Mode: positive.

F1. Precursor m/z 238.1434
[(178.1226, 100) [C11H16NO+] (136.1118, 20) [C9H14N+] (148.0742, 18) [C9H10NO+] (179.1227, 13) (109.0660, 11) [C7H9O+] (238.1416, 10) [precursor] (137.0931, 7) (119.0823, 5) (150.1281, 5) [C10H16N+]]
-> Ion C13H20NO3+, likely [M+H]+ of C13H19NO3; structure open. Estimated probability 0.86. tR 5.4 min.

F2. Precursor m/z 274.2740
[(274.2740, 100) [precursor] (256.2626, 20) [C16H34NO+] (88.0782, 8) (102.0905, 6) [C5H12NO+] (257.2687, 6)]
-> Ion C16H36NO2+, likely [M+H]+ of C16H35NO2; structure open. Estimated probability 0.86. tR 5.7 min.
Chance of each structure: 27% Lauryldiethanolamine, CCCCCCCCCCCCN(CCO)CCO as [M+H]+ | 6% Palmitic acid, CCCCCCCCCCCCCCCC(=O)O as [M+NH4]+ | 67% none of these

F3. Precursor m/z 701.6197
[(384.3265, 100) [C26H42NO+] (401.3519, 53) [C26H45N2O+] (665.5991, 35) [C44H77N2O2+] (385.3295, 27) (666.6018, 19) (402.3569, 13) (355.2989, 8) [C25H39O+] (131.0855, 5) [C10H11+] (356.3050, 4) (667.6083, 4) (386.3332, 4) (105.0695, 3)]
-> Tentative composition C44H81N2O4+. Likely class: Fatty Acyls. Estimated probability 0.67. tR 9.6 min.
Chance of each structure for C44H80N2O4 [M+H]+: 28% CCCCCCC(O)CCCCCCCCCCC(=O)NCc1cccc(CNC(=O)CCCCCCCCCCC(O)CCCCCC)c1 | 17% CCCCCCC(O)CCCCCCCCCCC(=O)NCc1ccc(CNC(=O)CCCCCCCCCCC(O)CCCCCC)cc1 | 3% CCCCCCCC(O)CCCCCCCCCC(=O)NCc1cccc(CNC(=O)CCCCCCCCCC(O)CCCCCCC)c1 | 52% none of these

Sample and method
Acquired on: maXis
Method: C18 UHPLC, positive mode, maXis Impact
Run type: blank
Title: GFOP - Food - plate26 fruit/veg mixed
